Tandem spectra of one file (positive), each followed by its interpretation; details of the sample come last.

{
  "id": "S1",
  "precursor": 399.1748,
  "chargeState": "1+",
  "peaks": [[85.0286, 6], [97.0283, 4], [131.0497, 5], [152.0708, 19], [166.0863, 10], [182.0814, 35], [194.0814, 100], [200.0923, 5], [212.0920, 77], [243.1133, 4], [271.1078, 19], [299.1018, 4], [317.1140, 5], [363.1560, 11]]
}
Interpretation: Tentative composition C18H27N2O8+. Estimated probability 0.84. Observed at 1.8 min.
Peak assignments: 85.0286 C4H5O2+; 97.0283 C5H5O2+; 131.0497 C9H7O+; 152.0708 C8H10NO2+; 166.0863 C9H12NO2+; 182.0814 C9H12NO3+; 194.0814 C10H12NO3+; 200.0923 C9H14NO4+ (loss of C9H13NO4); 212.0920 C10H14NO4+ (loss of C8H13NO4); 271.1078 C15H15N2O3+ (loss of C3H12O5); 317.1140 C16H17N2O5+ (loss of C2H10O3); 363.1560 C18H23N2O6+ (loss of 2 H2O)

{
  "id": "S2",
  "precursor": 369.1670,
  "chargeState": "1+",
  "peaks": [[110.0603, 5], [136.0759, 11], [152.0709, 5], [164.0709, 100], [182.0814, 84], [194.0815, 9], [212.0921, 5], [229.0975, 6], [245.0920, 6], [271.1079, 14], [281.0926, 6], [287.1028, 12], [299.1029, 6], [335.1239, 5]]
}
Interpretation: Tentative composition C17H25N2O7+. Another ion of the same compound would help confirm this. Estimated probability 0.61. Observed at 1.7 min.
Peak assignments: 110.0603 C6H8NO+; 136.0759 C8H10NO+; 152.0709 C8H10NO2+; 164.0709 C9H10NO2+; 182.0814 C9H12NO3+ (loss of C8H13NO4); 194.0815 C10H12NO3+ (loss of C7H13NO4); 212.0921 C10H14NO4+ (loss of C7H11NO3); 271.1079 C15H15N2O3+ (loss of C2H10O4); 281.0926 C16H13N2O3+ (loss of CH12O4); 287.1028 C15H15N2O4+ (loss of C2H10O3); 299.1029 C16H15N2O4+ (loss of CH10O3); 335.1239 C16H19N2O6+ (loss of CH6O)

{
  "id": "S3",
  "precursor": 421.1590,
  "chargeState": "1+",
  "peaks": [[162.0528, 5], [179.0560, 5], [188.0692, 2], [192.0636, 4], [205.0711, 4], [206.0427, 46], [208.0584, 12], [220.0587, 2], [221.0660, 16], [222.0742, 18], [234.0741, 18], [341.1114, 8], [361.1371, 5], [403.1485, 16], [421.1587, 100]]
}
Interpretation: Tentative composition C18H26N2NaO8+. Estimated probability 0.60. Observed at 1.7 min.
Peak assignments: 162.0528 C7H9NNaO2+; 179.0560 C6H11O6+; 188.0692 C9H11NNaO2+; 192.0636 C8H11NNaO3+; 205.0711 C8H13O6+; 206.0427 C8H9NNaO4+; 208.0584 C8H11NNaO4+; 220.0587 C9H11NNaO4+; 221.0660 C8H13O7+; 222.0742 C9H13NNaO4+ (loss of C9H13NO4); 234.0741 C10H13NNaO4+ (loss of C8H13NO4); 361.1371 C16H22N2NaO6+ (loss of C2H4O2); 403.1485 C18H24N2NaO7+ (loss of H2O); 421.1587 C18H26N2NaO8+ (precursor)

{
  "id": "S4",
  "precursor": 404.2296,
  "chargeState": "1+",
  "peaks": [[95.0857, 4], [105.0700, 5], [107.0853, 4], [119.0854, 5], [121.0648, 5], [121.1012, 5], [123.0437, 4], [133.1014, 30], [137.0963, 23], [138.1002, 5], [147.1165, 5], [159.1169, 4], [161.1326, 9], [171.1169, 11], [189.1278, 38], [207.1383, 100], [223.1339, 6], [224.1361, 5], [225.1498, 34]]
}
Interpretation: Ion C19H34NO8+, likely [M+NH4]+ of C19H30O8; structure open. Estimated probability 0.90. Observed at 2.3 min.
Peak assignments: 95.0857 C7H11+; 105.0700 C8H9+; 107.0853 C8H11+; 119.0854 C9H11+; 121.0648 C8H9O+; 121.1012 C9H13+; 123.0437 C7H7O2+; 133.1014 C10H13+; 137.0963 C9H13O+; 147.1165 C11H15+; 159.1169 C12H15+; 161.1326 C12H17+; 171.1169 C13H15+; 189.1278 C13H17O+; 207.1383 C13H19O2+ (loss of C6H15NO6); 223.1339 C13H19O3+ (loss of C6H15NO5)

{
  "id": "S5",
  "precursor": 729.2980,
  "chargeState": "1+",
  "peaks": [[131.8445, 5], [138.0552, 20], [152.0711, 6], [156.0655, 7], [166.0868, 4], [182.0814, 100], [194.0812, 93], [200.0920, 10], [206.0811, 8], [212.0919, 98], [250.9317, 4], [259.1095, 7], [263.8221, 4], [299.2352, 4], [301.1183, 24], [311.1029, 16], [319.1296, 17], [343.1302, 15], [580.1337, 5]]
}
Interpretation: Tentative composition C35H45N4O13+. Another ion of the same compound would help confirm this. Estimated probability 0.57. Observed at 2.3 min.
Peak assignments: 138.0552 C7H8NO2+; 152.0711 C8H10NO2+; 156.0655 C7H10NO3+; 166.0868 C9H12NO2+; 182.0814 C9H12NO3+; 194.0812 C10H12NO3+; 200.0920 C9H14NO4+; 206.0811 C11H12NO3+; 212.0919 C10H14NO4+; 301.1183 C16H17N2O4+; 311.1029 C17H15N2O4+; 319.1296 C16H19N2O5+; 343.1302 C18H19N2O5+

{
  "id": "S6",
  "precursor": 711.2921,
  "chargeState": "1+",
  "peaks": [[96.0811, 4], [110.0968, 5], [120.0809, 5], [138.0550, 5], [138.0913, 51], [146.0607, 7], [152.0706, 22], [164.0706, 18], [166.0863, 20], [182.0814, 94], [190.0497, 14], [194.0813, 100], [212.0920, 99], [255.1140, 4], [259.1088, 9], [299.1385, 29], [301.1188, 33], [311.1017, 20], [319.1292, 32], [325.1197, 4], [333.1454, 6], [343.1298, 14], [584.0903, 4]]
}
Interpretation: By mass alone: 152.0706 C8H10NO2+, 138.0913 C8H12NO+, 138.0550 C7H8NO2+. Candidate ion formulas, none certain: C40H43N2O10+ (score 0.29, explains 95%). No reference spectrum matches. Observed at 2.3 min.

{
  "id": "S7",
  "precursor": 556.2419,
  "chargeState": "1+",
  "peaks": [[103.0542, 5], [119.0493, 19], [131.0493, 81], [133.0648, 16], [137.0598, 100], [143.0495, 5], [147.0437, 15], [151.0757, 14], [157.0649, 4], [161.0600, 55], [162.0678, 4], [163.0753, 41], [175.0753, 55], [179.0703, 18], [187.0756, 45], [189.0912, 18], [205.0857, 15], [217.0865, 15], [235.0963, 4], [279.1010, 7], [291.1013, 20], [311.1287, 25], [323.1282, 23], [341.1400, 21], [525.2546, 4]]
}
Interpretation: [M+NH4]+ of C26H34O12; a weak lead is COc1cc(C(OC2OC(CO)C(O)C(O)C2O)C(CO)Oc2ccc(C=CCO)cc2OC)ccc1O or something close to it. Estimated probability 0.53. Observed at 2.0 min.
Ranked candidates for C26H34O12 [M+NH4]+: Citrusin A, COc1cc(C=CCO)ccc1OC(CO)C(O)c1ccc(OC2OC(CO)C(O)C(O)C2O)c(OC)c1 0.30; COc1ccc(C(OC2OC(CO)C(O)C(O)C2O)C(CO)Oc2ccc(C=CCO)cc2OC)cc1O 0.13; COc1cc(C(OC2OC(CO)C(O)C(O)C2O)C(CO)Oc2ccc(C=CCO)cc2OC)ccc1O 0.11; COc1cc(C(O)C(CO)Oc2ccc(C=CCOC3OC(CO)C(O)C(O)C3O)cc2OC)ccc1O 0.07; COc1cc(C(O)C(COC2OC(CO)C(O)C(O)C2O)Oc2ccc(C=CCO)cc2OC)ccc1O 0.07; not listed 0.32
Peak assignments: 103.0542 C8H7+; 119.0493 C8H7O+; 131.0493 C9H7O+; 133.0648 C9H9O+; 137.0598 C8H9O2+; 143.0495 C10H7O+; 147.0437 C9H7O2+; 151.0757 C9H11O2+; 157.0649 C11H9O+; 161.0600 C10H9O2+; 163.0753 C10H11O2+; 175.0753 C11H11O2+; 179.0703 C10H11O3+; 187.0756 C12H11O2+; 189.0912 C12H13O2+; 205.0857 C12H13O3+; 217.0865 C13H13O3+; 235.0963 C13H15O4+; 279.1010 C18H15O3+; 291.1013 C19H15O3+

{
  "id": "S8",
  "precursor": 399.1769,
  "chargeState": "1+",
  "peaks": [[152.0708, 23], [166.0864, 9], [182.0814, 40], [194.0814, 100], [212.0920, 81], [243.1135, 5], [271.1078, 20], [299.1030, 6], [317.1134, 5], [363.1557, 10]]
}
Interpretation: Tentative composition C18H27N2O8+. Estimated probability 0.84. Observed at 1.7 min.
Peak assignments: 152.0708 C8H10NO2+; 166.0864 C9H12NO2+; 182.0814 C9H12NO3+; 194.0814 C10H12NO3+; 212.0920 C10H14NO4+ (loss of C8H13NO4); 271.1078 C15H15N2O3+ (loss of C3H12O5); 299.1030 C16H15N2O4+ (loss of C2H12O4); 317.1134 C16H17N2O5+ (loss of C2H10O3); 363.1557 C18H23N2O6+ (loss of 2 H2O)

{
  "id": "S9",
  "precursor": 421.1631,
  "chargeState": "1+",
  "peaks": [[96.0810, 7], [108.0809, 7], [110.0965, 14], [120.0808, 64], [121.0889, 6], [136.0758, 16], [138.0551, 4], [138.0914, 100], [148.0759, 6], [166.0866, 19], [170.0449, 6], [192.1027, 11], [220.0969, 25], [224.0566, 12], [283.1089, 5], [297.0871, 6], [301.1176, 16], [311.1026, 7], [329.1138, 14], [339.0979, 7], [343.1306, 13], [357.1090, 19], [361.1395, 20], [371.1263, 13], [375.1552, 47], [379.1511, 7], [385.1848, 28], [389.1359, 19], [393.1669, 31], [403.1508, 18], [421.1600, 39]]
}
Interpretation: Mass differences fit CO to 393.1669, CH4O to 389.1359. By mass alone: 170.0449 C7H8NO4+, 166.0866 C9H12NO2+, 138.0914 C8H12NO+, 136.0758 C8H10NO+, 120.0808 C8H10N+, 110.0965 C7H12N+, 108.0809 C7H10N+, 96.0810 C6H10N+. Often a marker: 136.0758 (tyrosine immonium), 120.0808 (phenylalanine immonium); isomers are possible. No confident formula. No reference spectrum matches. Observed at 2.4 min.

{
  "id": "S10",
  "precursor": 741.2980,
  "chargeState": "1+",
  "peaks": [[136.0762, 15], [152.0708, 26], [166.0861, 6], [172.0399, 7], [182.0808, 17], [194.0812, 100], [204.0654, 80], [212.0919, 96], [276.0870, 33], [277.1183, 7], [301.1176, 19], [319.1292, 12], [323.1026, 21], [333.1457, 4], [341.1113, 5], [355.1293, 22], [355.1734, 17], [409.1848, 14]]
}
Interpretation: By mass alone: 152.0708 C8H10NO2+, 136.0762 C8H10NO+. No confident formula. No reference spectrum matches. Observed at 2.2 min.

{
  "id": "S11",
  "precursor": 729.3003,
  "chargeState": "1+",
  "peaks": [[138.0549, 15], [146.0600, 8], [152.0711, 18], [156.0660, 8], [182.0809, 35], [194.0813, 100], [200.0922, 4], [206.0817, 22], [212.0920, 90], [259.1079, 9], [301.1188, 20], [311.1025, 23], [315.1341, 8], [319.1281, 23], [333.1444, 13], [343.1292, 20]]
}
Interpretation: Tentative composition C35H45N4O13+. Another ion of the same compound would help confirm this. Estimated probability 0.60. Observed at 2.4 min.
Peak assignments: 138.0549 C7H8NO2+; 146.0600 C9H8NO+; 152.0711 C8H10NO2+; 156.0660 C7H10NO3+; 182.0809 C9H12NO3+; 194.0813 C10H12NO3+; 200.0922 C9H14NO4+; 206.0817 C11H12NO3+; 212.0920 C10H14NO4+; 259.1079 C14H15N2O3+; 301.1188 C16H17N2O4+; 311.1025 C17H15N2O4+; 315.1341 C17H19N2O4+; 319.1281 C16H19N2O5+; 333.1444 C17H21N2O5+; 343.1292 C18H19N2O5+

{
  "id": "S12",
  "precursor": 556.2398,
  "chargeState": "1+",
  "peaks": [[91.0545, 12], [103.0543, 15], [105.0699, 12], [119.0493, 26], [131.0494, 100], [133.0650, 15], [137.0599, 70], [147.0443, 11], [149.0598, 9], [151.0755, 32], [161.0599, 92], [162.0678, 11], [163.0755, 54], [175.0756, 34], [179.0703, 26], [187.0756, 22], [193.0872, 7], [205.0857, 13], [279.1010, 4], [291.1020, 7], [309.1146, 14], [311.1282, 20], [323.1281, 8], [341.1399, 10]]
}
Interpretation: [M+NH4]+ of C26H34O12; a weak lead is COc1cc(C(OC2OC(CO)C(O)C(O)C2O)C(CO)Oc2ccc(C=CCO)cc2OC)ccc1O or something close to it. Estimated probability 0.53. Observed at 2.0 min.
Ranked candidates for C26H34O12 [M+NH4]+: Citrusin A, COc1cc(C=CCO)ccc1OC(CO)C(O)c1ccc(OC2OC(CO)C(O)C(O)C2O)c(OC)c1 0.30; COc1ccc(C(OC2OC(CO)C(O)C(O)C2O)C(CO)Oc2ccc(C=CCO)cc2OC)cc1O 0.13; COc1cc(C(OC2OC(CO)C(O)C(O)C2O)C(CO)Oc2ccc(C=CCO)cc2OC)ccc1O 0.11; COc1cc(C(O)C(CO)Oc2ccc(C=CCOC3OC(CO)C(O)C(O)C3O)cc2OC)ccc1O 0.07; COc1cc(C(O)C(COC2OC(CO)C(O)C(O)C2O)Oc2ccc(C=CCO)cc2OC)ccc1O 0.07; not listed 0.32
Peak assignments: 91.0545 C7H7+; 103.0543 C8H7+; 105.0699 C8H9+; 119.0493 C8H7O+; 131.0494 C9H7O+; 133.0650 C9H9O+; 137.0599 C8H9O2+; 147.0443 C9H7O2+; 149.0598 C9H9O2+; 151.0755 C9H11O2+; 161.0599 C10H9O2+; 162.0678 C10H10O2+•; 163.0755 C10H11O2+; 175.0756 C11H11O2+; 179.0703 C10H11O3+; 187.0756 C12H11O2+; 205.0857 C12H13O3+; 279.1010 C18H15O3+; 291.1020 C19H15O3+

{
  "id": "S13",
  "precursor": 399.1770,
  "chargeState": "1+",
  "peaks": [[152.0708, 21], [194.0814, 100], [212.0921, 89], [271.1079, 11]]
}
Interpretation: Ion C18H27N2O8+, likely [M+H]+ of C18H26N2O8; structure open. Estimated probability 0.74. Observed at 1.9 min.
Peak assignments: 152.0708 C8H10NO2+; 194.0814 C10H12NO3+; 212.0921 C10H14NO4+ (loss of C8H13NO4); 271.1079 C15H15N2O3+ (loss of C3H12O5)

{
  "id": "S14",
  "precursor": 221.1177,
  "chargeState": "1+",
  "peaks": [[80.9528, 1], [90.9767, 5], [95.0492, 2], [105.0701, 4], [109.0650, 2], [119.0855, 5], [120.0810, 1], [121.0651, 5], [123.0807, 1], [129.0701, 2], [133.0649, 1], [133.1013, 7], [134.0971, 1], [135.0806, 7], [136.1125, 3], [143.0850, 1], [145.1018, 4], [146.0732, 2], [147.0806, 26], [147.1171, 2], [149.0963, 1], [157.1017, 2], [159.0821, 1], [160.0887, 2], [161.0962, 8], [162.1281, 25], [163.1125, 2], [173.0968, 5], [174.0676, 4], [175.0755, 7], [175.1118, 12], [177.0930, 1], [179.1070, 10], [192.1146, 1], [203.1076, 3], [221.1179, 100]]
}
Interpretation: Ion C13H17O3+, likely [M+H]+ of C13H16O3; structure open. Estimated probability 0.82. Observed at 2.0 min.
Peak assignments: 95.0492 C6H7O+ (loss of C7H10O2); 105.0701 C8H9+ (loss of C5H8O3); 109.0650 C7H9O+ (loss of C6H8O2); 119.0855 C9H11+ (loss of C4H6O3); 121.0651 C8H9O+ (loss of C5H8O2); 123.0807 C8H11O+ (loss of C5H6O2); 129.0701 C10H9+ (loss of C3H8O3); 133.0649 C9H9O+ (loss of C4H8O2); 133.1013 C10H13+ (loss of C3H4O3); 135.0806 C9H11O+ (loss of C4H6O2); 143.0850 C11H11+ (loss of C2H6O3); 145.1018 C11H13+ (loss of C2H4O3); 147.0806 C10H11O+ (loss of C3H6O2); 147.1171 C11H15+ (loss of C2H2O3); 149.0963 C10H13O+ (loss of C3H4O2); 157.1017 C12H13+ (loss of CH2O2 + H2O); 161.0962 C11H13O+ (loss of C2H4O2); 163.1125 C11H15O+ (loss of C2H2O2); 173.0968 C12H13O+ (loss of CH4O2); 174.0676 C11H10O2+•; 175.0755 C11H11O2+ (loss of C2H6O); 175.1118 C12H15O+ (loss of CH2O2); 179.1070 C11H15O2+ (loss of C2H2O); 203.1076 C13H15O2+ (loss of H2O); 221.1179 C13H17O3+ (precursor)

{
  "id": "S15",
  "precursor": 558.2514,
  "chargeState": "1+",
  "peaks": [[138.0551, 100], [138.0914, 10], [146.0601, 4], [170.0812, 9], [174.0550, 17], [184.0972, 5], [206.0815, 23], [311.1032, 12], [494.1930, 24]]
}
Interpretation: By mass alone: 170.0812 C8H12NO3+, 138.0914 C8H12NO+, 138.0551 C7H8NO2+. No confident formula. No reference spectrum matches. Observed at 2.4 min.

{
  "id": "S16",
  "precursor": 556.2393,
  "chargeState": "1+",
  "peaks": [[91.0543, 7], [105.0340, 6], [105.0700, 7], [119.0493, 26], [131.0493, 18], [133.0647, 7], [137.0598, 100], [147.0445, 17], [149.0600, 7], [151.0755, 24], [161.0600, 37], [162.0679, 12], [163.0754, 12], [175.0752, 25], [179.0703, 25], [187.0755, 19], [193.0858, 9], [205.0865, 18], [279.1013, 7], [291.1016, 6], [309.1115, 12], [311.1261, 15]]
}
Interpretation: [M+NH4]+ of C26H34O12; a weak lead is COc1cc(C(OC2OC(CO)C(O)C(O)C2O)C(CO)Oc2ccc(C=CCO)cc2OC)ccc1O or something close to it. Estimated probability 0.53. Observed at 2.2 min.
Ranked candidates for C26H34O12 [M+NH4]+: Citrusin A, COc1cc(C=CCO)ccc1OC(CO)C(O)c1ccc(OC2OC(CO)C(O)C(O)C2O)c(OC)c1 0.30; COc1ccc(C(OC2OC(CO)C(O)C(O)C2O)C(CO)Oc2ccc(C=CCO)cc2OC)cc1O 0.13; COc1cc(C(OC2OC(CO)C(O)C(O)C2O)C(CO)Oc2ccc(C=CCO)cc2OC)ccc1O 0.11; COc1cc(C(O)C(CO)Oc2ccc(C=CCOC3OC(CO)C(O)C(O)C3O)cc2OC)ccc1O 0.07; COc1cc(C(O)C(COC2OC(CO)C(O)C(O)C2O)Oc2ccc(C=CCO)cc2OC)ccc1O 0.07; not listed 0.32
Peak assignments: 91.0543 C7H7+; 105.0340 C7H5O+; 105.0700 C8H9+; 119.0493 C8H7O+; 131.0493 C9H7O+; 133.0647 C9H9O+; 137.0598 C8H9O2+; 147.0445 C9H7O2+; 149.0600 C9H9O2+; 151.0755 C9H11O2+; 161.0600 C10H9O2+; 162.0679 C10H10O2+•; 163.0754 C10H11O2+; 175.0752 C11H11O2+; 179.0703 C10H11O3+; 187.0755 C12H11O2+; 193.0858 C11H13O3+; 205.0865 C12H13O3+; 279.1013 C18H15O3+; 291.1016 C19H15O3+

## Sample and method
Species: Cucumis melo
Acquired on: Q Exactive
Treatment: Pseudomonas 3610
Material: leaf 6
Project: bacterized plants
